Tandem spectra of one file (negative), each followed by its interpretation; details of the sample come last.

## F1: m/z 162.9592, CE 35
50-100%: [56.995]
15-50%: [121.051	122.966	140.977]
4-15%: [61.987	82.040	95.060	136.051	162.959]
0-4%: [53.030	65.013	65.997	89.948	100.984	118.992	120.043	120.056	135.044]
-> Formula: undetermined. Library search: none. Observed at 4.6 min.

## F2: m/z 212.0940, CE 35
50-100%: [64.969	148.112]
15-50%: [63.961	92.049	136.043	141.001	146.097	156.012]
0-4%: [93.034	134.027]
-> Fragments with one fitting formula: 148.112 C10H14N-, 146.097 C10H12N-, 92.049 C6H6N-. Formula: undetermined. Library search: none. The spectrum may be mixed. Observed at 4.6 min.

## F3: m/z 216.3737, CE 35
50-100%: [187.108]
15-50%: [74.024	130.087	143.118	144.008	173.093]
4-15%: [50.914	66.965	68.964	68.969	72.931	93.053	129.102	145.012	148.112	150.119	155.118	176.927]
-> Formula: undetermined. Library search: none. Observed at 4.6 min.

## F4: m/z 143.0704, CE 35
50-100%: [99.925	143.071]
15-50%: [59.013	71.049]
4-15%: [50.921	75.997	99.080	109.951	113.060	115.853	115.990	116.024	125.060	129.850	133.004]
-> Mass differences fit H2O to 125.060, CH2O to 113.060, CO2 to 99.080. Fragments with one fitting formula: 125.060 C7H9O2-, 113.060 C6H9O2-, 59.013 C2H3O2-. Formula: undetermined. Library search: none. Observed at 4.7 min.

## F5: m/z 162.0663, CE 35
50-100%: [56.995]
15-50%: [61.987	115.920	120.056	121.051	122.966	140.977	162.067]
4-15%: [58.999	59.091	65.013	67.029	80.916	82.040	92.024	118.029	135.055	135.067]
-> Mass differences fit C2H2O to 120.056. Fragments with one fitting formula: 121.051 C5H5N4-, 120.056 C6H6N3-, 82.040 C3H4N3-. Formula: undetermined. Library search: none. Observed at 4.7 min.

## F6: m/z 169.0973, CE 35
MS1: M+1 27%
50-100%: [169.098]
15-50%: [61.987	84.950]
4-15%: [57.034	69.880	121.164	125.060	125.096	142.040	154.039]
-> Fragments with one fitting formula: 125.096 C8H13O-, 125.060 C7H9O2-, 57.034 C3H5O-. Formula: undetermined. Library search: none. Observed at 4.8 min.

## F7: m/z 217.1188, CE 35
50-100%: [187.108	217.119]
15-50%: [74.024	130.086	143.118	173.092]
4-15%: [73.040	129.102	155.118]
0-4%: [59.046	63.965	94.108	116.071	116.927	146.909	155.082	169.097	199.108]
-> Mass differences fit C2H2O3 to 143.118. Fragments with one fitting formula: 155.118 C8H15N2O-, 143.118 C7H15N2O-, 130.086 C6H12NO2-, 129.102 C6H13N2O-, 74.024 C2H4NO2-, 73.040 C2H5N2O-. Possible markers: 74.024 (glycinate). Formula: undetermined. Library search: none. Observed at 4.9 min.

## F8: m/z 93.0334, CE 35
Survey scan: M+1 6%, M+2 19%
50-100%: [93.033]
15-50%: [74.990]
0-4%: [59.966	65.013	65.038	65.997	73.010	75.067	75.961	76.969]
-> Mass differences fit CO to 65.038. Fragments with one fitting formula: 65.038 C5H5-. Formula: undetermined. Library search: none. Observed at 5.1 min.

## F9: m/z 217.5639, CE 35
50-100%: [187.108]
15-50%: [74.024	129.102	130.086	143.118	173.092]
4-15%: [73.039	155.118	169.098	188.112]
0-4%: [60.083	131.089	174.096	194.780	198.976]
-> Formula: undetermined. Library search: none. Observed at 5.1 min.

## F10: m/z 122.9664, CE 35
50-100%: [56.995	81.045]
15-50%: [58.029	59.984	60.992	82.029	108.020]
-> Formula: undetermined. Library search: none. Observed at 5.2 min.

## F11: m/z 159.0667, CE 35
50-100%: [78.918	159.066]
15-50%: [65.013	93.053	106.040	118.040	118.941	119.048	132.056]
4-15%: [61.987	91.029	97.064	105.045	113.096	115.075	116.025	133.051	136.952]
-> Mass differences fit HCN to 132.056. Fragments with one fitting formula: 132.056 C7H6N3-, 118.040 C6H4N3-, 115.075 C6H11O2-, 106.040 C5H4N3-, 105.045 C6H5N2-, 91.029 C5H3N2-. Formula: undetermined. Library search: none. Observed at 5.3 min.

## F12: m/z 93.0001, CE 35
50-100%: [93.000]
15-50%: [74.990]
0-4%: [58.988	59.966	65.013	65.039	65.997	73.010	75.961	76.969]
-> Mass differences fit H2O to 74.990. Formula: undetermined. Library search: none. The spectrum may be mixed. Observed at 5.3 min.

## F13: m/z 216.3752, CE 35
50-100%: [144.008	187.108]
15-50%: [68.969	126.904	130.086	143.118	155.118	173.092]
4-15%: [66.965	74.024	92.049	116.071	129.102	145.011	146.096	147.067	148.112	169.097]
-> Formula: undetermined. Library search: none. Observed at 5.4 min.

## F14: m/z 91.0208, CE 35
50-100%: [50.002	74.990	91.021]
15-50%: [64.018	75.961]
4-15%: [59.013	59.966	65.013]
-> Formula: undetermined. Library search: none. The spectrum may be mixed. Observed at 5.5 min.

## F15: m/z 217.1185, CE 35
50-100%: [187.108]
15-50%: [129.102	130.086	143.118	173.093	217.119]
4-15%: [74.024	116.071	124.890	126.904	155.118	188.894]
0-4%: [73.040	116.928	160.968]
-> Fragments with one fitting formula: 143.118 C7H15N2O-, 130.086 C6H12NO2-, 129.102 C6H13N2O-, 116.071 C5H10NO2-, 74.024 C2H4NO2-. Formula: undetermined. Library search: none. Observed at 5.6 min.

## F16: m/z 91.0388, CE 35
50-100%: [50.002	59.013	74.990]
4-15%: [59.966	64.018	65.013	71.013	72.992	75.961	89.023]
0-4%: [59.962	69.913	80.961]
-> Mass differences fit CH4O to 59.013. Fragments with one fitting formula: 89.023 C3H5O3-, 59.013 C2H3O2-. Formula: undetermined. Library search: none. The spectrum may be mixed. Observed at 5.9 min.

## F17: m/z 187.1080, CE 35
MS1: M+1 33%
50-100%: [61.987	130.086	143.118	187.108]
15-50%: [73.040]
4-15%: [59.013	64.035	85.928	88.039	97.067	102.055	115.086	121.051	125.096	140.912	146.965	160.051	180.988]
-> Mass differences fit CO2 to 143.118. Fragments with one fitting formula: 143.118 C7H15N2O-, 130.086 C6H12NO2-, 125.096 C8H13O-, 102.055 C4H8NO2-, 88.039 C3H6NO2-, 73.040 C2H5N2O-, 59.013 C2H3O2-. Formula: undetermined. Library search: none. Observed at 6.1 min.

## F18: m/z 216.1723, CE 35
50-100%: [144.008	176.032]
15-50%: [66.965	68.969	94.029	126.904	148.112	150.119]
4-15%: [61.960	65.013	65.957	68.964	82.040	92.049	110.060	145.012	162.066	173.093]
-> Formula: undetermined. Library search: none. Observed at 6.2 min.

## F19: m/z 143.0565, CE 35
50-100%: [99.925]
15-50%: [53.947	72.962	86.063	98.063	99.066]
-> Fragments with one fitting formula: 99.066 C3H7N4-. Formula: undetermined. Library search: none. The spectrum may be mixed. Observed at 6.2 min.

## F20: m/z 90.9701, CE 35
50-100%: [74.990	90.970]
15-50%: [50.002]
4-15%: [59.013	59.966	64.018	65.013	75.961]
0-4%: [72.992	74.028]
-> Formula: undetermined. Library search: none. The spectrum may be mixed. Observed at 6.7 min.

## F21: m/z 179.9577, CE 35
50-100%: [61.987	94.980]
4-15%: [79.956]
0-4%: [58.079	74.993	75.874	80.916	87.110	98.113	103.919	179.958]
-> Likely inorganic or metal-containing ion. Observed at 6.8 min.

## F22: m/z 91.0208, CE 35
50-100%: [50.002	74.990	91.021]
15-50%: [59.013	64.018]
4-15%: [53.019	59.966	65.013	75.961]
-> Formula: undetermined. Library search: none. The spectrum may be mixed. Observed at 7.0 min.

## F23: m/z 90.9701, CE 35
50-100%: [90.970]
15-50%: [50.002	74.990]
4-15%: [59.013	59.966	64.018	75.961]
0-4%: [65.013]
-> Formula: undetermined. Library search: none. Observed at 7.1 min.

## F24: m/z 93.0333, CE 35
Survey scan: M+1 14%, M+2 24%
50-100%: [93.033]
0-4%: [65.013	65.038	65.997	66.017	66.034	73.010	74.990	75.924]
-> Mass differences fit CO to 65.038. Fragments with one fitting formula: 65.038 C5H5-. Formula: undetermined. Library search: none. Observed at 7.1 min.

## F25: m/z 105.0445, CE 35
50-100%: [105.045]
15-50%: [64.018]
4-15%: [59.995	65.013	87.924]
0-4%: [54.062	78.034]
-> Mass differences fit HCN to 78.034. Fragments with one fitting formula: 78.034 C5H4N-, 64.018 C4H2N-. Formula: undetermined. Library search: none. Observed at 7.3 min.

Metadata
Instrument: Q Exactive
Run details: dose: 90 nM; latitude and longitude as deposited: 48.15 N, 123.01 W; time: 24 hours; treatment: 13C7,15N-labelled homarine; setting: Puget Sound seawater, 8 m depth, summer; method: HILIC negative mode DDA; material: marine particulate matter on filter
Study: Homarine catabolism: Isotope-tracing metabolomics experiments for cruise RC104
